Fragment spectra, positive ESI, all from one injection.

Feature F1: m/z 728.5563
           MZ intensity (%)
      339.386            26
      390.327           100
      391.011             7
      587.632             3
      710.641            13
Best ion formula, uncertain: C41H79NO7P+. Confidence 0.51. tR 57.8 min.

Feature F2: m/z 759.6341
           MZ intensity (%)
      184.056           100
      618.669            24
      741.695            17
Best ion formula, uncertain: C43H88N2O6P+. This scan alone may not settle the call. Much of the strong signal is not assigned to this ion. tR 57.9 min.

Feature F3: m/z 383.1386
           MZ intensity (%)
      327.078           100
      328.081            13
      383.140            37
Ion C22H24O4P+, likely [M+H]+ of C22H23O4P; structure open. This scan alone may not settle the call. Confidence 0.90. tR 58.4 min.
Possible structures for C22H23O4P [M+H]+ (probability): (2-tert-butylphenyl) diphenyl phosphate, CC(C)(C)c1ccccc1OP(=O)(Oc1ccccc1)Oc1ccccc1, p=28% | (4-tert-butylphenyl) diphenyl phosphate, CC(C)(C)c1ccc(OP(=O)(Oc2ccccc2)Oc2ccccc2)cc1, p=20% | other, p=52%
Peaks: 383.140 precursor | 327.078 C18H16O4P+ loss of C4H8

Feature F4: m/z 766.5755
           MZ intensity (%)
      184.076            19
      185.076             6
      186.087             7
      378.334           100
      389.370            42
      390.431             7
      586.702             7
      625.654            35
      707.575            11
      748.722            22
Best ion formula, uncertain: C44H81NO7P+. This scan alone may not settle the call. Confidence 0.78. tR 58.5 min.
Peaks: 707.575 C43H80O5P+ loss of CHNO2 | 378.334 C24H44NO2+ | 184.076 C12H10NO+

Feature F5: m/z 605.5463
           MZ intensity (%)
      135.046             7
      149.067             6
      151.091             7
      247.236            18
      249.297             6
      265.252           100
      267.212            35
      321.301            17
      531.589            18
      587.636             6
Best ion formula, uncertain: C39H73O4+. Confidence 0.59. tR 58.5 min.
Peaks: 265.252 C18H33O+

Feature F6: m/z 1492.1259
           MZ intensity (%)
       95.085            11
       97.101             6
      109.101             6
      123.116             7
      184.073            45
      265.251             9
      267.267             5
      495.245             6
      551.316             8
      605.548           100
Best ion formula, uncertain: C82H161N2O16P2+. Another ion of the same compound would help confirm this. Much of the strong signal is not assigned to this ion. tR 58.6 min.

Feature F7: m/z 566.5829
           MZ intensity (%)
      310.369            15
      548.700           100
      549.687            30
The ion is C37H76NO2+. This scan alone may not settle the call. tR 58.8 min.

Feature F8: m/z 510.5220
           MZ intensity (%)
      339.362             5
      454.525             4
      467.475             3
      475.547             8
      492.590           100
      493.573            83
Best ion formula, uncertain: C33H68NO2+. tR 59.2 min.

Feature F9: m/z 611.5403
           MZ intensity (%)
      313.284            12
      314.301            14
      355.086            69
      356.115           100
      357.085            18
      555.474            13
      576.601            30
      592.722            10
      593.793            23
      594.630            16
Reads as siloxane background ion. This scan alone may not settle the call. Confidence 0.93. tR 59.2 min.

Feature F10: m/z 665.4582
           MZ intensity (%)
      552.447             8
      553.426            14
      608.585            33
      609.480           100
The ion is C42H64O4P+. The selected precursor is its M+2 isotope peak. tR 59.2 min.

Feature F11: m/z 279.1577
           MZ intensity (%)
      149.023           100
[M+H]+ of C16H22O4; a weak lead is Dibutyl phthalate, CCCCOC(=O)c1ccccc1C(=O)OCCCC or something close to it. Confidence 0.52. tR 59.3 min.
Possible structures for C16H22O4 [M+H]+ (probability): Dibutyl phthalate, CCCCOC(=O)c1ccccc1C(=O)OCCCC, p=52% | Diisobutyl phthalate, CC(C)COC(=O)c1ccccc1C(=O)OCC(C)C, p=7% | MEHP, CCCCC(CC)COC(=O)c1ccccc1C(=O)O, p=5% | other, p=36%
Peaks: 149.023 C8H5O3+ loss of C8H18O

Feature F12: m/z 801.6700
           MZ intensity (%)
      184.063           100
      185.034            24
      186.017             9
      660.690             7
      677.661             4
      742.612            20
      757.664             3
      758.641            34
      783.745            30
Best ion formula, uncertain: C46H92N2O6P+. The selected precursor is its M+2 isotope peak. Confidence 0.52. tR 59.5 min.

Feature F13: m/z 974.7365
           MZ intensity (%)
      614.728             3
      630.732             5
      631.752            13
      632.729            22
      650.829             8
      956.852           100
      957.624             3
Best ion formula, uncertain: C54H102NO13+. The selected precursor is its M+2 isotope peak. tR 59.8 min.

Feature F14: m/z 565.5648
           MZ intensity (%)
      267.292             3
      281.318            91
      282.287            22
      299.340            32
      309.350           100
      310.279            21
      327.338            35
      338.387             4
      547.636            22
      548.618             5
The ion is C36H73N2O2+. This scan alone may not settle the call. tR 59.9 min.

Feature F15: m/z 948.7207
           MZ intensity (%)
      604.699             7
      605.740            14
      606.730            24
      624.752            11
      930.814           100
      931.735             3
Best ion formula, uncertain: C52H100NO13+. The selected precursor is its M+2 isotope peak. tR 59.9 min.

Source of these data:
Species: Homo sapiens
Mass spectrometer: LTQ Orbitrap Velos
Sample: material: primary lung fibroblasts; time: 24 h; method: lipidomics LC-MS/MS, HSST3 column, positive mode; treatment: mock infection (control)
Data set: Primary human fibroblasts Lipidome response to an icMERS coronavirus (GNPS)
